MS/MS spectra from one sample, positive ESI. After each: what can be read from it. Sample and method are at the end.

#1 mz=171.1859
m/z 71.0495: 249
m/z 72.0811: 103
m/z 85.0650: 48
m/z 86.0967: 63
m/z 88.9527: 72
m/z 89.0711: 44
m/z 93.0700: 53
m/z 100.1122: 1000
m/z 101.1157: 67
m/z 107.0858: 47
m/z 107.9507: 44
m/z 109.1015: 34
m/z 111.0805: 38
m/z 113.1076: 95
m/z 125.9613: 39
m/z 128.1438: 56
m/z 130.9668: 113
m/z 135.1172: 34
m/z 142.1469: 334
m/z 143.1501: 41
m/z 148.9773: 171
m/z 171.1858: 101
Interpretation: Fragments: 113.1076 C6H13N2+, 100.1122 C6H14N+, 72.0811 C4H10N+. Ion C10H23N2+, likely [M+H]+ of C10H22N2; structure open. Estimated probability 0.86. tR 193 s.
Possible structures for C10H22N2 [M+H]+ (probability): 15% N,N,N',N'-tetraethylethene-1,2-diamine, CCN(C=CN(CC)CC)CC; 85% not listed

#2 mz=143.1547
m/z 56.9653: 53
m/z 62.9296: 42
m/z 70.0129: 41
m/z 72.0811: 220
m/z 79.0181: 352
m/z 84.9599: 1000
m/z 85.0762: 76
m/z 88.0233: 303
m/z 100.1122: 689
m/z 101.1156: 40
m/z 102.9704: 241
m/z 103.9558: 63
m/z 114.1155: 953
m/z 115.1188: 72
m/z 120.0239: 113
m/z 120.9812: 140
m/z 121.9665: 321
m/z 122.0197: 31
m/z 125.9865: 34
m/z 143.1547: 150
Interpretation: Assigned ions: 100.1122 C6H14N+, 85.0762 C4H9N2+, 72.0811 C4H10N+. Ion C8H19N2+, likely [M+H]+ of C8H18N2; structure open. Some main peaks are unassigned, so the spectrum may be mixed. tR 195 s.

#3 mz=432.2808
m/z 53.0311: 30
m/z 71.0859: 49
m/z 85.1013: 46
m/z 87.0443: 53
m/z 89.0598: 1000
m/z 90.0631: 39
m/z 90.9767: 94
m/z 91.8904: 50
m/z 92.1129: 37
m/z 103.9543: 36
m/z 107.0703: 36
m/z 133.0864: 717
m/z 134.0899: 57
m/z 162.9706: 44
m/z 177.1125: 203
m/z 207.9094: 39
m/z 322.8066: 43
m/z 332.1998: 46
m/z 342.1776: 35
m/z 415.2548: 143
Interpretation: Fragments: 415.2548 C18H39O10+, 177.1125 C8H17O4+, 133.0864 C6H13O3+, 89.0598 C4H9O2+, 87.0443 C4H7O2+, 71.0859 C5H11+. [M+NH4]+ of C18H38O10, probably Nonaethylene glycol, OCCOCCOCCOCCOCCOCCOCCOCCOCCO. Likely class: Organooxygen compounds. Estimated probability 0.85. tR 196 s.
Possible structures for C18H38O10 [M+NH4]+ (probability): 85% Nonaethylene glycol, OCCOCCOCCOCCOCCOCCOCCOCCOCCO; 15% not listed

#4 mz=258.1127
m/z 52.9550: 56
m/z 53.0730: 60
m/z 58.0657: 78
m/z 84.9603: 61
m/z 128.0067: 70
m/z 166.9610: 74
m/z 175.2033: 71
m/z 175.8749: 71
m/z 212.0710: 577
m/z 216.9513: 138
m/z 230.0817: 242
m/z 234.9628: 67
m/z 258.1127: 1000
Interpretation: Ion C15H16NO3+, likely [M+H]+ of C15H15NO3; structure open. A better scan would help confirm this. Estimated probability 0.87. tR 196 s.

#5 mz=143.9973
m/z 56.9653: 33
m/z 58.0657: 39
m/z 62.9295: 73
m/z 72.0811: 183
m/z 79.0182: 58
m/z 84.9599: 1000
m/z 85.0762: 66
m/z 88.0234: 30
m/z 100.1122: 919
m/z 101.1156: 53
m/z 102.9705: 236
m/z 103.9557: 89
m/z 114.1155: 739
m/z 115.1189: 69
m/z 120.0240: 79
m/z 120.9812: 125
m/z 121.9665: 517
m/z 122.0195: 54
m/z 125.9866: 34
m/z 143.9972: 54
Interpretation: Fragments with one fitting formula: 79.0182 C5H3O+. tR 196 s.

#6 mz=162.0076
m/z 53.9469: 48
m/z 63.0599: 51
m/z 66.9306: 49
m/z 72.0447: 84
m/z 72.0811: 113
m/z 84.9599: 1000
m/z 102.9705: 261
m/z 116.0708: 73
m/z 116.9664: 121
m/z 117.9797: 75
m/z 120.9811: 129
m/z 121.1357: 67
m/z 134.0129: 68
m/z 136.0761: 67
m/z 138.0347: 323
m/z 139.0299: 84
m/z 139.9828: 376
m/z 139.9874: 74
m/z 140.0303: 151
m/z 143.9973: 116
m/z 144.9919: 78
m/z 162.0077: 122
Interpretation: Reads as inorganic or metal-containing ion. Estimated probability 0.80. tR 196 s.

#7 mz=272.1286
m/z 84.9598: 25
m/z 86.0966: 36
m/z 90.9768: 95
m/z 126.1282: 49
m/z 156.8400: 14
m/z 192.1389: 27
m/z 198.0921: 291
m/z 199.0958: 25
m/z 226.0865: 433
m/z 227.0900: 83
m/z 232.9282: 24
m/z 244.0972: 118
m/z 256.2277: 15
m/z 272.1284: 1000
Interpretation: Fragment formulas: 244.0972 C14H14NO3+, 226.0865 C14H12NO2+, 198.0921 C13H12NO+, 86.0966 C5H12N+. Ion C16H18NO3+, likely [M+H]+ of C16H17NO3; structure open. Estimated probability 0.75. tR 197 s.

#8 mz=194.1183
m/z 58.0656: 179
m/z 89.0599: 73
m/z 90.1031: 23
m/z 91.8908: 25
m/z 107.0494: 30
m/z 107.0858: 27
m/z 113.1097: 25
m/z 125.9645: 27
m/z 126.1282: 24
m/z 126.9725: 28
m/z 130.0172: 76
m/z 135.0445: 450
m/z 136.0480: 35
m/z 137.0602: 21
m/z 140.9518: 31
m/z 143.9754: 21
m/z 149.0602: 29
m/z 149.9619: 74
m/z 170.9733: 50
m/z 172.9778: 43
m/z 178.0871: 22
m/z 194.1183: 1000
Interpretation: Assigned ions: 178.0871 C10H12NO2+, 149.0602 C9H9O2+, 135.0445 C8H7O2+, 107.0858 C8H11+, 107.0494 C7H7O+, 58.0656 C3H8N+. Best ion formula, uncertain: C11H16NO2+. Estimated probability 0.66. tR 198 s.
Possible structures for C11H16NO2 [M]+ (probability): 46% (3-carboxyphenyl)methyl-trimethylazanium, C[N+](C)(C)Cc1cccc(C(=O)O)c1; 5% (4-carboxyphenyl)methyl-trimethylazanium, C[N+](C)(C)Cc1ccc(C(=O)O)cc1; 49% not listed

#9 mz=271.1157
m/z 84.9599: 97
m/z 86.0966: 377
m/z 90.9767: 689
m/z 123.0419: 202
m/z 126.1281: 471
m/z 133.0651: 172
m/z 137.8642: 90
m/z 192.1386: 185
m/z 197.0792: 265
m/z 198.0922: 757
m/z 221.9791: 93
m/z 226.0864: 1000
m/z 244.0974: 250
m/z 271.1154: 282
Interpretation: Fragments with one fitting formula: 86.0966 C5H12N+. Possible markers: 86.0966 (leucine or isoleucine immonium). tR 198 s.

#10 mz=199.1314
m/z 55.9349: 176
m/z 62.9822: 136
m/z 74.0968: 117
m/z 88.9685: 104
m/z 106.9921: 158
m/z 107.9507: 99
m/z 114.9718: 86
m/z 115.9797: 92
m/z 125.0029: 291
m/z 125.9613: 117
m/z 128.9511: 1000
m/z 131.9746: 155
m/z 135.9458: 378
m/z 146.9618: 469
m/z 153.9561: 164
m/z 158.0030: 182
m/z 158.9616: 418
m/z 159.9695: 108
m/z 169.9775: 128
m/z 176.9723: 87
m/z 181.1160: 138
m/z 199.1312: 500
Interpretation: Fragments with one fitting formula: 74.0968 C4H12N+. tR 201 s.

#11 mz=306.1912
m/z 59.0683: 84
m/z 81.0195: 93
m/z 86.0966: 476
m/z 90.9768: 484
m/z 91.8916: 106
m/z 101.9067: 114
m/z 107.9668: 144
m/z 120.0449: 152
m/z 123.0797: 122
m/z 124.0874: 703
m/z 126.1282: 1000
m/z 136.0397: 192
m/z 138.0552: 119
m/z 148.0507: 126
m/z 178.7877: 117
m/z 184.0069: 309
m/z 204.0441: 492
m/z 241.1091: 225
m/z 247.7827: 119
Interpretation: Ion formula C14H28NO6+; adduct and structure open. A better scan would help confirm this. tR 202 s.

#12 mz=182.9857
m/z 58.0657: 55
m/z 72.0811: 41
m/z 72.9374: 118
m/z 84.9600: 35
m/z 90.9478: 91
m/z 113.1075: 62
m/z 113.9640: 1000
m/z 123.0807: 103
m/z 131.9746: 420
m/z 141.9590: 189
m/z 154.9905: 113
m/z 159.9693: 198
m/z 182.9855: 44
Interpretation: Reads as inorganic or metal-containing ion. Estimated probability 0.80. tR 204 s.

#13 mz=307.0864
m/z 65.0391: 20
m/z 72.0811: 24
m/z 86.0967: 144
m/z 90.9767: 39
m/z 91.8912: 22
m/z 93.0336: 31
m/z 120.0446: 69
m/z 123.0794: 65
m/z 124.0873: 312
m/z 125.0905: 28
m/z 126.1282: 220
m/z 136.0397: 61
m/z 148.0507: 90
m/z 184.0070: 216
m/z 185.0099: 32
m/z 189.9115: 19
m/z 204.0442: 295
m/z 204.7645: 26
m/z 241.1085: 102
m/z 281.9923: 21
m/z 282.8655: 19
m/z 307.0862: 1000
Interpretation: Fragment formulas: 241.1085 C13H13N4O+, 204.0442 C6H10N3O3S+, 184.0070 C7H6NO3S+, 148.0507 C7H6N3O+, 124.0873 C6H10N3+, 120.0446 C7H6NO+. Tentatively Cc1cc(C)nc(NS(=O)(=O)c2ccc(NC=O)cc2)n1 (C13H14N4O3S, [M+H]+). Estimated probability 0.70. tR 204 s.
Possible structures for C13H14N4O3S [M+H]+ (probability): 70% Cc1cc(C)nc(NS(=O)(=O)c2ccc(NC=O)cc2)n1; 30% not listed

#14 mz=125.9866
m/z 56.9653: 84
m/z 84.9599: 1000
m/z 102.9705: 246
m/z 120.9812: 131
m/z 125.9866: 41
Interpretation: Reads as calcium adduct ion (CaC3H4NO2+). Estimated probability 0.65. tR 205 s.

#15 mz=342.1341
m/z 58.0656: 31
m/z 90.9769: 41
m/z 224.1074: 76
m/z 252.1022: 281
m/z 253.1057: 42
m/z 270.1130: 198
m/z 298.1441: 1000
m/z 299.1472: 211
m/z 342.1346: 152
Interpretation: Candidate ion formulas, none certain: C19H20NO5+, score 0.88. If right, neutral C19H19NO5, [M+H]+. If C19H20NO5+: main product ions: 298.1441 C18H20NO3+, 252.1022 C16H14NO2+. Losses from the precursor: CO2 to 298.1441. tR 206 s.

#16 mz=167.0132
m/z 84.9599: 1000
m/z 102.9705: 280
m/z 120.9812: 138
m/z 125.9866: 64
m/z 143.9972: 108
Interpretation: Reads as inorganic or metal-containing ion. Estimated probability 0.80. tR 206 s.

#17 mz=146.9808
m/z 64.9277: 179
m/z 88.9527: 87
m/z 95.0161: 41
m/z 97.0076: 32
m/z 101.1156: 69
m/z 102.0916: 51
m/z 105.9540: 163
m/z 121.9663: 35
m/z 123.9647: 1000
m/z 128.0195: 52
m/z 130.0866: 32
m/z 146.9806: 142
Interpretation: Reads as inorganic or metal-containing ion. Estimated probability 0.80. tR 207 s.

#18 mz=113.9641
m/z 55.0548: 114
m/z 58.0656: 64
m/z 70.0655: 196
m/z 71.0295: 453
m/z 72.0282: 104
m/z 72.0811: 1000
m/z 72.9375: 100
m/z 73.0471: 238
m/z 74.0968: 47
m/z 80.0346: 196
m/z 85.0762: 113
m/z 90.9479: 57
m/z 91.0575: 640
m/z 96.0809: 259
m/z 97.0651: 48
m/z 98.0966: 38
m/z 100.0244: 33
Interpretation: No confident match or formula. tR 208 s.

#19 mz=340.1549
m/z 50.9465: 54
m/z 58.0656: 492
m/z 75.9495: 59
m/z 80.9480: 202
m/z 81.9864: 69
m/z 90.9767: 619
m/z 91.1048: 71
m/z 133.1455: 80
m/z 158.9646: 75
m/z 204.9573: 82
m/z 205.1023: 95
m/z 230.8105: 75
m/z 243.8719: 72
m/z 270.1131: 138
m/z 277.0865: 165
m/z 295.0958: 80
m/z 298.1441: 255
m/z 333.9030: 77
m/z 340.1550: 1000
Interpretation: Losses from the precursor: C2H2O to 298.1441. Fragments with one fitting formula: 133.1455 C5H17N4+, 58.0656 C3H8N+. tR 208 s.

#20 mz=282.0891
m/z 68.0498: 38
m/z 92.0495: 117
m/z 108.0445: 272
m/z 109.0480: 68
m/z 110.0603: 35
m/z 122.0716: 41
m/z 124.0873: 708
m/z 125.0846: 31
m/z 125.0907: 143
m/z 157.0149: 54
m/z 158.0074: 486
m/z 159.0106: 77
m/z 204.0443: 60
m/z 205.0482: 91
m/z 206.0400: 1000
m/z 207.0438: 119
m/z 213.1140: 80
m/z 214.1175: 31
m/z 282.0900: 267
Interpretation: Fragments with one fitting formula: 124.0873 C6H10N3+, 108.0445 C6H6NO+, 92.0495 C6H6N+. tR 212 s.

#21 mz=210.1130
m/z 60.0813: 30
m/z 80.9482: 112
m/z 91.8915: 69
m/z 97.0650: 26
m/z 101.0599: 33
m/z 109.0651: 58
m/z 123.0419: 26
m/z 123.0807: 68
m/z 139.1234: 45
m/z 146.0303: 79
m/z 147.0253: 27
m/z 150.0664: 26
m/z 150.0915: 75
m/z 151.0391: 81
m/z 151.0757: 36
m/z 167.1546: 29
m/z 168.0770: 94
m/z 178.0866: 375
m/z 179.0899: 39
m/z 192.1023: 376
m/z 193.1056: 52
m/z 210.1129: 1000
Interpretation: Peaks explained: 192.1023 C11H14NO2+, 178.0866 C10H12NO2+, 151.0391 C8H7O3+. Ion C11H16NO3+, likely [M+H]+ of C11H15NO3; structure open. Estimated probability 0.73. tR 212 s.

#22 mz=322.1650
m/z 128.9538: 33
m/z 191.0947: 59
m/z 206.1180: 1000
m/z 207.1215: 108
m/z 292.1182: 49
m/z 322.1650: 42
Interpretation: Fragment formulas: 292.1182 C15H18NO5+, 206.1180 C12H16NO2+. Best ion formula, uncertain: C17H24NO5+. Estimated probability 0.68. tR 213 s.

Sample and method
MS platform: Q Exactive
Run type: pooled QC
Title: Nicotine Feeding Response Metabolomics
